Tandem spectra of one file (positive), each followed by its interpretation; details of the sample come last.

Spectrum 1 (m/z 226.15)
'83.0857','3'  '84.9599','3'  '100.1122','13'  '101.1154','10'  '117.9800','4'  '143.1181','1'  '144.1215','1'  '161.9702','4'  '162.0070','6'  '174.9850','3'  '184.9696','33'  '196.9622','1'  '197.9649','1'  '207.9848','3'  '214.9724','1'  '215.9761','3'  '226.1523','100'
No confident match or formula. RT = 8.5 min

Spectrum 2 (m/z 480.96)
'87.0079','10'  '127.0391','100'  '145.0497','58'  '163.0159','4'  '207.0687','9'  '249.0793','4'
Fragments with one fitting formula: 127.0391 C6H7O3+, 87.0079 C3H3O3+. RT = 8.3 min

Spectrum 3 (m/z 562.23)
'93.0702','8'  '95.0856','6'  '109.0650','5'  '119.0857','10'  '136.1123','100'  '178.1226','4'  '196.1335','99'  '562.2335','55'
Fragments with one fitting formula: 136.1123 C9H14N+, 119.0857 C9H11+, 109.0650 C7H9O+, 95.0856 C7H11+, 93.0702 C7H9+. RT = 8.3 min

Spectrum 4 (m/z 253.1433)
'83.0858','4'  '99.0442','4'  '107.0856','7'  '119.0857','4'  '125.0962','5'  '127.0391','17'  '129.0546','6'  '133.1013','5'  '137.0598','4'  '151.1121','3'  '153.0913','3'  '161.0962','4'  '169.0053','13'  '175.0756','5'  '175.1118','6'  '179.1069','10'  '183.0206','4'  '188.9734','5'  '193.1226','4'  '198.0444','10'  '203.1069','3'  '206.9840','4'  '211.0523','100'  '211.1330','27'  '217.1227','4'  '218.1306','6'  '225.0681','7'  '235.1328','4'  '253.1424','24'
Fragments with one fitting formula: 127.0391 C6H7O3+, 125.0962 C8H13O+, 107.0856 C8H11+. RT = 8.0 min

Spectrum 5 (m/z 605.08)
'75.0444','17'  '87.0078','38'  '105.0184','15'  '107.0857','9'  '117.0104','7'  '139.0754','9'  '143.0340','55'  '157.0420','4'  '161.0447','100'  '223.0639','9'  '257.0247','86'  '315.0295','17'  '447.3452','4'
Fragments with one fitting formula: 107.0857 C8H11+, 105.0184 C3H5O4+, 87.0078 C3H3O3+, 75.0444 C3H7O2+. RT = 8.3 min

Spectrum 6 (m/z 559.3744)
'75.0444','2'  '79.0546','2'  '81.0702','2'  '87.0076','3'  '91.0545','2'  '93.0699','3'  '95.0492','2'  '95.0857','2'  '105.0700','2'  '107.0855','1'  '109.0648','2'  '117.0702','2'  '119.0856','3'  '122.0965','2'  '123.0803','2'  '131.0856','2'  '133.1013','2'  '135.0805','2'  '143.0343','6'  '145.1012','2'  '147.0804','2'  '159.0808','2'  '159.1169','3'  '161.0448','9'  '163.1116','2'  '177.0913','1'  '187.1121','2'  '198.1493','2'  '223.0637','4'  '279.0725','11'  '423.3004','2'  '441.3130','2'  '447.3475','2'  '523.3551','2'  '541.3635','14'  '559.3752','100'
Fragments with one fitting formula: 159.1169 C12H15+, 145.1012 C11H13+, 133.1013 C10H13+, 131.0856 C10H11+, 122.0965 C8H12N+, 119.0856 C9H11+, 117.0702 C9H9+, 107.0855 C8H11+, 105.0700 C8H9+, 95.0857 C7H11+, 95.0492 C6H7O+, 93.0699 C7H9+, 91.0545 C7H7+, 87.0076 C3H3O3+, 81.0702 C6H9+, 79.0546 C6H7+, 75.0444 C3H7O2+. RT = 8.3 min

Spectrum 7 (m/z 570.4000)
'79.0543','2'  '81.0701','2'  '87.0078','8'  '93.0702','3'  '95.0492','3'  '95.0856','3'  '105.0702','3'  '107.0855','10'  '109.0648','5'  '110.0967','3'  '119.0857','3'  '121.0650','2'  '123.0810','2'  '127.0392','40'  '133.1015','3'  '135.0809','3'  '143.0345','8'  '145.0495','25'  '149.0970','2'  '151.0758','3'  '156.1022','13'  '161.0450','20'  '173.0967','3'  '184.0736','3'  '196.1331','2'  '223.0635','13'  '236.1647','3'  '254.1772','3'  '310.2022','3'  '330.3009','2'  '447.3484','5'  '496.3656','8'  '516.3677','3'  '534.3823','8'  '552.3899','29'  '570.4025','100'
Fragments with one fitting formula: 156.1022 C8H14NO2+, 149.0970 C10H13O+, 135.0809 C9H11O+, 133.1015 C10H13+, 127.0392 C6H7O3+, 123.0810 C8H11O+, 121.0650 C8H9O+, 119.0857 C9H11+, 110.0967 C7H12N+, 107.0855 C8H11+, 105.0702 C8H9+, 95.0856 C7H11+, 95.0492 C6H7O+, 93.0702 C7H9+, 87.0078 C3H3O3+, 81.0701 C6H9+, 79.0543 C6H7+. RT = 7.9 min

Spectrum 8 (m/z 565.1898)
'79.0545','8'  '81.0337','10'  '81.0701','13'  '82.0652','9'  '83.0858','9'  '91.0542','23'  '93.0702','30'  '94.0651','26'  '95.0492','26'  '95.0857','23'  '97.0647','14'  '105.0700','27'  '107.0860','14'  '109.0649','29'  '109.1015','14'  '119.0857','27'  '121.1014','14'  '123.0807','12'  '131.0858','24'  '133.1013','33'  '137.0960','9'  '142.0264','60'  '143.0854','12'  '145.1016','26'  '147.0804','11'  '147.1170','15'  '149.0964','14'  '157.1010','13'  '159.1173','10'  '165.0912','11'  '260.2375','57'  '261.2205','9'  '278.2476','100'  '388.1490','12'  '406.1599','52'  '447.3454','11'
Fragments with one fitting formula: 159.1173 C12H15+, 157.1010 C12H13+, 149.0964 C10H13O+, 147.1170 C11H15+, 145.1016 C11H13+, 143.0854 C11H11+, 133.1013 C10H13+, 131.0858 C10H11+, 123.0807 C8H11O+, 121.1014 C9H13+, 119.0857 C9H11+, 109.1015 C8H13+, 109.0649 C7H9O+, 107.0860 C8H11+, 105.0700 C8H9+, 95.0857 C7H11+, 95.0492 C6H7O+, 94.0651 C6H8N+, 93.0702 C7H9+, 91.0542 C7H7+, 83.0858 C6H11+, 82.0652 C5H8N+, 81.0701 C6H9+, 81.0337 C5H5O+, 79.0545 C6H7+. Possible markers: 91.0542 (benzyl or tropylium). RT = 8.0 min

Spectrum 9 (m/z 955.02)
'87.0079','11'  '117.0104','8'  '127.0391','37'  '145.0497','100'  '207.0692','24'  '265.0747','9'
Fragments with one fitting formula: 127.0391 C6H7O3+, 87.0079 C3H3O3+. RT = 8.1 min

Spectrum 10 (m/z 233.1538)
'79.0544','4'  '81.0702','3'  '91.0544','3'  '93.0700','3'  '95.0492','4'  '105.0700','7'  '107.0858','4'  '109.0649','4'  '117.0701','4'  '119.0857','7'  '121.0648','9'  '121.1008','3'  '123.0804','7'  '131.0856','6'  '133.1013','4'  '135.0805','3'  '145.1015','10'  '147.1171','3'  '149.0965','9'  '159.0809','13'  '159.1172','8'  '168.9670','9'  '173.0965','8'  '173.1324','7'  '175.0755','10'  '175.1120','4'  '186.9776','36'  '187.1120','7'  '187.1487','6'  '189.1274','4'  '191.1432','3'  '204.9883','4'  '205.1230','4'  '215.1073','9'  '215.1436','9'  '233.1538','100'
Fragments with one fitting formula: 173.1324 C13H17+, 159.1172 C12H15+, 149.0965 C10H13O+, 147.1171 C11H15+, 145.1015 C11H13+, 133.1013 C10H13+, 131.0856 C10H11+, 121.1008 C9H13+, 119.0857 C9H11+, 117.0701 C9H9+, 109.0649 C7H9O+, 107.0858 C8H11+, 105.0700 C8H9+, 95.0492 C6H7O+, 93.0700 C7H9+, 91.0544 C7H7+, 81.0702 C6H9+, 79.0544 C6H7+. RT = 8.3 min

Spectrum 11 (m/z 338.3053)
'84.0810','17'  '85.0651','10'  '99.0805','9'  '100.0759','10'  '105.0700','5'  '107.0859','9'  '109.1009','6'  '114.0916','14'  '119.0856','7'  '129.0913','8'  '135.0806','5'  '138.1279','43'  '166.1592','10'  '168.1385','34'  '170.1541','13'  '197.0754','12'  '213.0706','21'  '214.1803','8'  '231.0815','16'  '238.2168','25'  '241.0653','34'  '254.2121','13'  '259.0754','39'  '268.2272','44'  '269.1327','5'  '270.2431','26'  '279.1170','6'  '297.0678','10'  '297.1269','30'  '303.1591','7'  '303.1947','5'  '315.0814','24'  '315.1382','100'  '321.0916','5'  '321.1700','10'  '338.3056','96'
Fragments with one fitting formula: 170.1541 C10H20NO+, 168.1385 C10H18NO+, 166.1592 C11H20N+, 138.1279 C9H16N+, 135.0806 C9H11O+, 129.0913 C7H13O2+, 119.0856 C9H11+, 114.0916 C6H12NO+, 109.1009 C8H13+, 107.0859 C8H11+, 105.0700 C8H9+, 100.0759 C5H10NO+, 99.0805 C6H11O+, 85.0651 C5H9O+, 84.0810 C5H10N+. Possible markers: 84.0810 (lysine or pipecolate immonium). RT = 8.3 min

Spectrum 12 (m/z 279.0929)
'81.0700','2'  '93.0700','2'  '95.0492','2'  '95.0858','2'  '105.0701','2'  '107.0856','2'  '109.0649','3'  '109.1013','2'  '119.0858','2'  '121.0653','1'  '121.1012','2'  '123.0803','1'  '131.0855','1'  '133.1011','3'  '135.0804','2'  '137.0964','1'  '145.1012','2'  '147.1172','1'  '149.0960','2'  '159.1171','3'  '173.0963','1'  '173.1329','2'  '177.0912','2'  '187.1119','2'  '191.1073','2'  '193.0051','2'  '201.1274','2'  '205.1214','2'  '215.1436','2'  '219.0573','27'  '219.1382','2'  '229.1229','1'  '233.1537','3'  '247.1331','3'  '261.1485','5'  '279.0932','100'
No annotation. RT = 8.4 min

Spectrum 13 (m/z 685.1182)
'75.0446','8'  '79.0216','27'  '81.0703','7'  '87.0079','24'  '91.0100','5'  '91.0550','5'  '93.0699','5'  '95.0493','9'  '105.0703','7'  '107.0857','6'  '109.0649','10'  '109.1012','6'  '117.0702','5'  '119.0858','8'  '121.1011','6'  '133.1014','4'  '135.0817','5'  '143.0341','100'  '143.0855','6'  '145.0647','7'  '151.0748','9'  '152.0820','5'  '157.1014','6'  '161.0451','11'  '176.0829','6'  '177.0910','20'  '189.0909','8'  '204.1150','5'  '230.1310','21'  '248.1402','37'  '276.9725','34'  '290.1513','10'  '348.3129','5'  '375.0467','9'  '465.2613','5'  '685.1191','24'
Fragments with one fitting formula: 157.1014 C12H13+, 143.0855 C11H11+, 121.1011 C9H13+, 119.0858 C9H11+, 109.1012 C8H13+, 109.0649 C7H9O+, 107.0857 C8H11+, 105.0703 C8H9+, 95.0493 C6H7O+, 93.0699 C7H9+, 87.0079 C3H3O3+, 81.0703 C6H9+, 75.0446 C3H7O2+. RT = 8.4 min

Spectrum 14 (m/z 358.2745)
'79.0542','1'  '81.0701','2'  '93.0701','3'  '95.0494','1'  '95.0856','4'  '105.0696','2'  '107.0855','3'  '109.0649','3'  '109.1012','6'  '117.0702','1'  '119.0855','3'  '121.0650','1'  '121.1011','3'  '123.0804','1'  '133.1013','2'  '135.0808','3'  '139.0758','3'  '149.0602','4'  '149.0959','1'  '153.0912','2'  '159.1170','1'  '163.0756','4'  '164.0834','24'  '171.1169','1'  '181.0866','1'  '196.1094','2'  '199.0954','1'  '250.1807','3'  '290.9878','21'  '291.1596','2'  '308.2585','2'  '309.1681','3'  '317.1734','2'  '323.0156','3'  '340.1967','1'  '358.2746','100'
Fragments with one fitting formula: 171.1169 C13H15+, 135.0808 C9H11O+, 133.1013 C10H13+, 121.1011 C9H13+, 119.0855 C9H11+, 117.0702 C9H9+, 109.1012 C8H13+, 109.0649 C7H9O+, 107.0855 C8H11+, 105.0696 C8H9+, 95.0856 C7H11+, 95.0494 C6H7O+, 93.0701 C7H9+, 81.0701 C6H9+. RT = 8.3 min

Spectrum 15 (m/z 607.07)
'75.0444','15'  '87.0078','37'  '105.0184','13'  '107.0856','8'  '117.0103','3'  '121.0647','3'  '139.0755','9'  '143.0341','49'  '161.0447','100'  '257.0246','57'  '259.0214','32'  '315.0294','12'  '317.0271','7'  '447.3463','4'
Fragments with one fitting formula: 107.0856 C8H11+, 105.0184 C3H5O4+, 87.0078 C3H3O3+, 75.0444 C3H7O2+. RT = 8.3 min

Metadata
Study organism: Pseudonitzschia
MS platform: Q-Exactive
Study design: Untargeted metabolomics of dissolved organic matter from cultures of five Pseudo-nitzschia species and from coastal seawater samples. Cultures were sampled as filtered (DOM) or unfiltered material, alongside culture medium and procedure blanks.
Run details: extract: unfiltered; setting: coastal seawater site; material: coastal seawater dissolved organic matter
Dataset: Pseudonitzschia Metabolomes
Tags: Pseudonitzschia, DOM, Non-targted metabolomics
